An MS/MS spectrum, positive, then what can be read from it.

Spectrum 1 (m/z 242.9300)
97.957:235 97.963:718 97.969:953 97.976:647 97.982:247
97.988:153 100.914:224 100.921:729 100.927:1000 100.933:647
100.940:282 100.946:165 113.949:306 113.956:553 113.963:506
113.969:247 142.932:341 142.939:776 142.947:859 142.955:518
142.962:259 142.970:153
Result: Likely inorganic or metal-containing ion. Estimated probability 0.65. It comes off at 35 s.

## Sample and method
Species named by the depositors: Fungi
MS platform: micrOTOF
Preparation in this study: Crude extracts of fungal pure cultures analysed by UPLC-HR-ESI-MS/MS on a micrOTOF instrument.
Method: UPLC-HR-ESI-MS/MS micrOTOF
Setting: root endosphere of plants, Europe
Material: crude extract of pure culture
Data set: Metabolomics-based chemotaxonomy of root endophytic fungi - UPLC-HR-ESI-MS/MS dataset
Repository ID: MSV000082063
